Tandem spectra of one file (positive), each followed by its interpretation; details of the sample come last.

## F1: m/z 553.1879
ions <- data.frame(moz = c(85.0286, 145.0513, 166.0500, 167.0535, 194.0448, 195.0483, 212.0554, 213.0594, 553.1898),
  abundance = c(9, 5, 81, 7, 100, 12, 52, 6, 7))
[M+NH4]+ of C21H29NO15; a weak lead is DIBOA dihexose, COc1ccc2c(c1)OC(OC1OC(CO)C(O)C(OC3OC(CO)C(O)C(O)C3O)C1O)C(=O)N2O or something close to it. Class: Benzoxazines. (p = 0.53). RT = 1.8 min.
Peak formulas, by exact mass: 553.1898 = C21H33N2O15+ (precursor) | 212.0554 = C9H10NO5+ | 194.0448 = C9H8NO4+ | 166.0500 = C8H8NO3+ | 85.0286 = C4H5O2+
Ranked candidates for C21H29NO15 [M+NH4]+: 0.26 DIBOA dihexose, COc1ccc2c(c1)OC(OC1OC(CO)C(O)C(OC3OC(CO)C(O)C(O)C3O)C1O)C(=O)N2O | 0.13 COc1ccc2c(c1)OC(OC1OC(CO)C(O)C(O)C1O)C(=O)N2OC1OC(CO)C(O)C(O)C1O | 0.05 COc1ccc2c(c1)OC(OC1OC(COC3OC(CO)C(O)C(O)C3O)C(O)C(O)C1O)C(=O)N2O (in silico) | 0.03 COc1ccc2c(c1)OC(OC1OC(CO)C(OC3OC(CO)C(O)C(O)C3O)C(O)C1O)C(=O)N2O (in silico) | 0.03 DIMBOA + O-Hex-Hex, COc1ccc2c(c1)OC(OC1OC(CO)C(O)C(O)C1OC1OC(CO)C(O)C(O)C1O)C(=O)N2O (in silico) | 0.50 something else

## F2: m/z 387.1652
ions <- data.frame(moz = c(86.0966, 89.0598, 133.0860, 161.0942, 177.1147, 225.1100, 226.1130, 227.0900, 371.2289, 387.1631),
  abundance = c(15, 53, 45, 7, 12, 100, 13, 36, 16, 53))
Fragments with one fitting formula: 133.0860 C6H13O3+, 89.0598 C4H9O2+, 86.0966 C5H12N+. Possible markers: 133.0860 (polyethylene glycol unit), 89.0598 (polyethylene glycol unit). RT = 1.9 min

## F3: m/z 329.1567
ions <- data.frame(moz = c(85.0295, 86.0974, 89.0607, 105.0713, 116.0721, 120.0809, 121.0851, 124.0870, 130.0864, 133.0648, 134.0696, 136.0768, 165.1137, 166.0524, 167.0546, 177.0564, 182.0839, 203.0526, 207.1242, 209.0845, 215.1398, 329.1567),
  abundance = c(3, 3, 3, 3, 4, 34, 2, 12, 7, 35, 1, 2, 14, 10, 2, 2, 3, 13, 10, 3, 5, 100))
Fragments with one fitting formula: 165.1137 C8H13N4+, 130.0864 C6H12NO2+, 124.0870 C6H10N3+, 120.0809 C8H10N+. Possible markers: 120.0809 (phenylalanine immonium). Ranked ion formulas (unconfirmed): C12H21N6O5+ (68% of fragment height). RT = 1.8 min

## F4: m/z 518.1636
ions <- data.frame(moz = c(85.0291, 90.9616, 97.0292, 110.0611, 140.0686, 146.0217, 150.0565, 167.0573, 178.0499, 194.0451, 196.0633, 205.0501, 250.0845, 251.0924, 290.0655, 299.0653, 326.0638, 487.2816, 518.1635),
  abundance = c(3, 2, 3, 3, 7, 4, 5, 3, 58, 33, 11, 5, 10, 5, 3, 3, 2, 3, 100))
Ion formula probably C23H29NNaO11+. This ion alone may not settle the call. (p = 0.79). RT = 1.8 min.
Peak formulas, by exact mass: 518.1635 = C23H29NNaO11+ (precursor) | 326.0638 = C15H13NNaO6+ | 290.0655 = C14H12NO6+ | 251.0924 = C13H15O5+ | 250.0845 = C14H13NNaO2+ | 205.0501 = C11H9O4+ | 194.0451 = C9H8NO4+ | 178.0499 = C9H8NO3+ | 146.0217 = C6H5NNaO2+ | 140.0686 = C5H11NNaO2+ | 110.0611 = C6H8NO+ | 97.0292 = C5H5O2+ | 85.0291 = C4H5O2+

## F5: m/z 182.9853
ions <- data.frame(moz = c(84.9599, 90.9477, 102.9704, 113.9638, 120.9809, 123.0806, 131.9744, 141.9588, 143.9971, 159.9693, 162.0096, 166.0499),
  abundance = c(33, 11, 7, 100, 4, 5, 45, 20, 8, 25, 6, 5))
Reads as inorganic or metal-containing ion. (p = 0.80). RT = 1.8 min

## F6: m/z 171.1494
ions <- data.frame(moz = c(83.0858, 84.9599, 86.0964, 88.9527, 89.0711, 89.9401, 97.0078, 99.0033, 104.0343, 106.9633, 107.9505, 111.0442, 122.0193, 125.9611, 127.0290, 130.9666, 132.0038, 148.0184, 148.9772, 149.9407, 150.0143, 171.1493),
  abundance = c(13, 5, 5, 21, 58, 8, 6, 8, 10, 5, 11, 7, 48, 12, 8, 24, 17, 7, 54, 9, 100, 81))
Ion formula probably C9H19N2O+. The call may need more than this one scan. Some main peaks are unassigned, so the spectrum may be mixed. RT = 1.9 min

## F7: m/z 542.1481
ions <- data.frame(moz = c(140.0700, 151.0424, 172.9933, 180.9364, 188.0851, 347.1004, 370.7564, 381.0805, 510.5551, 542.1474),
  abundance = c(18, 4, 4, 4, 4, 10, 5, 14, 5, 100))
Ion C21H29NNaO14+, likely [M+Na]+ of C21H29NO14; structure open. This scan alone may not settle the call. (p = 0.83). RT = 1.8 min.
Peak formulas, by exact mass: 542.1474 = C21H29NNaO14+ (precursor) | 172.9933 = C2H5O9+ | 140.0700 = C7H10NO2+

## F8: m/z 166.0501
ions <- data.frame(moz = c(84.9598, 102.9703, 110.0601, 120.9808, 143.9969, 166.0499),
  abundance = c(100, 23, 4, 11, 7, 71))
Reads as calcium adduct ion (CaC2H12N3O3+). (p = 0.59). RT = 1.8 min

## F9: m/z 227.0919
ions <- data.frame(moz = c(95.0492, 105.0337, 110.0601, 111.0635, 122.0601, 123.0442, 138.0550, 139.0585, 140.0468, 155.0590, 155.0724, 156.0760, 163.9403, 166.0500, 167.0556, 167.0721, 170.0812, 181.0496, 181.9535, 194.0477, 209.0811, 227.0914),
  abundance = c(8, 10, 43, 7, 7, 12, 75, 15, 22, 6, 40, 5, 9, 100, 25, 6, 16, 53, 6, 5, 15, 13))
Ion formula probably C11H15O5+. Some main peaks are unassigned, so the spectrum may be mixed. RT = 1.8 min

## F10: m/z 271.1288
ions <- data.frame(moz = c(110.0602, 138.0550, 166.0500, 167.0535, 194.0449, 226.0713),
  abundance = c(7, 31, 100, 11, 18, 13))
Ion formula probably C12H19N2O5+. (p = 0.52). RT = 1.9 min.
Peak formulas, by exact mass: 226.0713 = C10H12NO5+ (loss of C2H7N) | 194.0449 = C9H8NO4+ (loss of C3H11NO) | 166.0500 = C8H8NO3+ | 138.0550 = C7H8NO2+ | 110.0602 = C6H8NO+
Ranked candidates for C12H15NO5 [M+NH4]+: 0.11 CCOC1Oc2cc(OC)ccc2N(OC)C1=O (in silico) | 0.89 something else

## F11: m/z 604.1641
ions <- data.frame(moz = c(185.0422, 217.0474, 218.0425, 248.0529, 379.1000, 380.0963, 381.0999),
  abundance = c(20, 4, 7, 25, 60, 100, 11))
Ion C26H31NNaO14+, likely [M+Na]+ of C26H31NO14; structure open. (p = 0.76). RT = 1.9 min.
Peak formulas, by exact mass: 379.1000 = C16H20NaO9+ | 248.0529 = C10H11NNaO5+ | 218.0425 = C9H9NNaO4+ | 217.0474 = C10H10NaO4+ | 185.0422 = C6H10NaO5+

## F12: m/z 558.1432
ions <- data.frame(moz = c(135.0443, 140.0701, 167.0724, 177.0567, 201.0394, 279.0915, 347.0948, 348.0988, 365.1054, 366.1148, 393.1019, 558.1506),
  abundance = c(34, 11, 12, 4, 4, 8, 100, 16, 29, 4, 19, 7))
Ion C21H29NNaO15+, likely [M+Na]+ of C21H29NO15; structure open. (p = 0.89). RT = 1.8 min.
Peak formulas, by exact mass: 366.1148 = C15H21NNaO8+ | 365.1054 = C12H22NaO11+ | 347.0948 = C12H20NaO10+ | 201.0394 = C8H9O6+ | 167.0724 = C12H9N+• | 140.0701 = C7H10NO2+ | 135.0443 = C8H7O2+
Ranked candidates for C21H29NO15 [M+Na]+: 0.07 COc1ccc2c(c1)OC(OC1OC(COC3OC(CO)C(O)C(O)C3O)C(O)C(O)C1O)C(=O)N2O (in silico) | 0.05 COc1ccc2c(c1)OC(OC1OC(CO)C(OC3OC(CO)C(O)C(O)C3O)C(O)C1O)C(=O)N2O (in silico) | 0.88 something else

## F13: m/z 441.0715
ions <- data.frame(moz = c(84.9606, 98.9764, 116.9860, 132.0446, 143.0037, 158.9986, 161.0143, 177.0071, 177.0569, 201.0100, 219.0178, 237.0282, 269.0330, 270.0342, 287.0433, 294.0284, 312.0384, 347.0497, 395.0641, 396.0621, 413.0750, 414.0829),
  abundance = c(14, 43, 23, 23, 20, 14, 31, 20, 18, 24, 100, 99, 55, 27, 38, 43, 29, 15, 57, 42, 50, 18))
Ranked ion formulas (unconfirmed): C16H17N4O9S+ (91% of fragment height). RT = 1.9 min

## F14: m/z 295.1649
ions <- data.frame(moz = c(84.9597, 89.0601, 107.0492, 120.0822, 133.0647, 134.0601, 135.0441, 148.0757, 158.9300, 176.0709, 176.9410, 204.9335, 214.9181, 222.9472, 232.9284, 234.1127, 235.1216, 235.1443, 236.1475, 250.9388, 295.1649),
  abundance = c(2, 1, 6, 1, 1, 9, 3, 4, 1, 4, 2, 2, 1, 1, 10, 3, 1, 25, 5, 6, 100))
[M+H]+ of C15H22N2O4; a weak lead is H-Tyr-Leu-OH, CC(C)CC(NC(=O)C(N)Cc1ccc(O)cc1)C(=O)O or something close to it. This scan alone may not settle the call. (p = 0.58). RT = 1.8 min.
Peak formulas, by exact mass: 295.1649 = C15H23N2O4+ (precursor) | 235.1443 = C13H19N2O2+ (loss of C2H4O2) | 234.1127 = C13H16NO3+ (loss of C2H7NO) | 176.0709 = C10H10NO2+ | 148.0757 = C9H10NO+ | 135.0441 = C8H7O2+ | 134.0601 = C8H8NO+ | 133.0647 = C9H9O+ | 107.0492 = C7H7O+
Ranked candidates for C15H22N2O4 [M+H]+: 0.05 H-Tyr-Leu-OH, CC(C)CC(NC(=O)C(N)Cc1ccc(O)cc1)C(=O)O | 0.05 H-Tyr-Ile-OH, CCC(C)C(NC(=O)C(N)Cc1ccc(O)cc1)C(=O)O | 0.03 CCCCC(NC(=O)C(N)Cc1ccc(O)cc1)C(=O)O | 0.87 something else

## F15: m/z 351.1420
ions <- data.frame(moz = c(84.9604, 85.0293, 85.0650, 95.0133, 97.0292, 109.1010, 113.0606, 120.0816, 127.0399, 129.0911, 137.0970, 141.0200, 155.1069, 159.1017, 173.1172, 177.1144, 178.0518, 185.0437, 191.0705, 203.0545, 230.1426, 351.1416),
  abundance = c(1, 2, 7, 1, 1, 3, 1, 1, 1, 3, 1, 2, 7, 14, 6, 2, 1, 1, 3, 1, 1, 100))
Ion formula probably C16H24NaO7+. (p = 0.64). RT = 1.9 min.
Peak formulas, by exact mass: 351.1416 = C16H24NaO7+ (precursor) | 203.0545 = C8H11O6+ | 191.0705 = C11H11O3+ | 185.0437 = C8H9O5+ | 173.1172 = C9H17O3+ | 159.1017 = C8H15O3+ | 155.1069 = C9H15O2+ | 137.0970 = C9H13O+ | 129.0911 = C7H13O2+ | 127.0399 = C6H7O3+ | 113.0606 = C6H9O2+ | 109.1010 = C8H13+ | 97.0292 = C5H5O2+ | 95.0133 = C5H3O2+ | 85.0650 = C5H9O+ | 85.0293 = C4H5O2+

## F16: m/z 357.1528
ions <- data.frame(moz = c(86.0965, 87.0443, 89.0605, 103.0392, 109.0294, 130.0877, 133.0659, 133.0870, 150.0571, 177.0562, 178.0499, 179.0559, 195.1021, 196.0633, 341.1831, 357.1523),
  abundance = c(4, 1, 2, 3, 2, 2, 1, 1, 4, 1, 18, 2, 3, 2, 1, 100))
Fragments with one fitting formula: 103.0392 C4H7O3+, 87.0443 C4H7O2+, 86.0965 C5H12N+. Possible markers: 86.0965 (leucine or isoleucine immonium). RT = 1.8 min

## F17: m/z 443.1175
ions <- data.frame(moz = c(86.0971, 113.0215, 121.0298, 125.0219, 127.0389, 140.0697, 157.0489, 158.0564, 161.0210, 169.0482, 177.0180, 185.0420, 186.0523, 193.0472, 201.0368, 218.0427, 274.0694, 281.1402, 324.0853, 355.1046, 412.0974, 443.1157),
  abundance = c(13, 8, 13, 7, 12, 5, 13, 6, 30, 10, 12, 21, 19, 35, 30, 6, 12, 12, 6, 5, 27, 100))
Fragments with one fitting formula: 127.0389 C6H7O3+, 86.0971 C5H12N+. Possible markers: 86.0971 (leucine or isoleucine immonium). RT = 1.9 min

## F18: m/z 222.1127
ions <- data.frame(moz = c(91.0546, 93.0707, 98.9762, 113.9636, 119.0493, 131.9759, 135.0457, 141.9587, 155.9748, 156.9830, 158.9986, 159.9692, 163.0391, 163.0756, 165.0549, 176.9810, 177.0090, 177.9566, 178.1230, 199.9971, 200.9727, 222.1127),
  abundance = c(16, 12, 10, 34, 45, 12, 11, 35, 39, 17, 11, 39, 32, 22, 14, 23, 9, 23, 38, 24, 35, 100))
Ion formula probably C12H16NO3+. Some main peaks are unassigned, so the spectrum may be mixed. RT = 1.9 min

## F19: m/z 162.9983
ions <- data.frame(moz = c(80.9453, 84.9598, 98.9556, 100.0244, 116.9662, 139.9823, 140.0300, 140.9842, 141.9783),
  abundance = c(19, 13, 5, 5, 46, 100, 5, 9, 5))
Reads as inorganic or metal-containing ion. (p = 0.80). RT = 1.9 min

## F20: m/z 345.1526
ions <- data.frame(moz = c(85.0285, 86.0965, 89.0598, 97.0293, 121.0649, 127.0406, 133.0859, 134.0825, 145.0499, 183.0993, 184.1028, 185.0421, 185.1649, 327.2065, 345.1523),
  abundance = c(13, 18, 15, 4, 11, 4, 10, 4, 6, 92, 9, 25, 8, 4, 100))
Losses from the precursor: C6H10O5 to 183.0993. Fragments with one fitting formula: 145.0499 C6H9O4+, 133.0859 C6H13O3+, 121.0649 C8H9O+, 89.0598 C4H9O2+, 86.0965 C5H12N+, 85.0285 C4H5O2+. Possible markers: 89.0598 (polyethylene glycol unit), 86.0965 (leucine or isoleucine immonium). RT = 1.8 min

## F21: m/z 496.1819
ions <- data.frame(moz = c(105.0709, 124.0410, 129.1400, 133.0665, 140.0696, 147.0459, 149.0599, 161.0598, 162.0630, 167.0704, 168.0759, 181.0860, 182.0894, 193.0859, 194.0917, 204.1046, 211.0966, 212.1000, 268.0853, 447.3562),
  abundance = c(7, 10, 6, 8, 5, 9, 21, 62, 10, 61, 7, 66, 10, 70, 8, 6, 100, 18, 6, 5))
Ion formula probably C23H30NO11+. (p = 0.81). RT = 1.8 min.
Peak formulas, by exact mass: 211.0966 = C11H15O4+ | 193.0859 = C11H13O3+ | 181.0860 = C10H13O3+ | 167.0704 = C9H11O3+ | 161.0598 = C10H9O2+ | 149.0599 = C9H9O2+ | 105.0709 = C8H9+

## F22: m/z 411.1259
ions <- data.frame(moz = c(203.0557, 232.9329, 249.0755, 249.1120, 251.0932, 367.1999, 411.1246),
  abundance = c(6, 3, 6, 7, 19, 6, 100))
Ion formula probably C17H24NaO10+. This scan alone may not settle the call. RT = 1.9 min

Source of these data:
Species: Zea mays
Mass spectrometer: Q-Exactive
Preparation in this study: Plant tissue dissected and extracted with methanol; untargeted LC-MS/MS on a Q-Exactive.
Material: corn plant tissue
Extract: methanol
Treatment: untreated control
Dataset: Corn-Bacillus Interaction V
MassIVE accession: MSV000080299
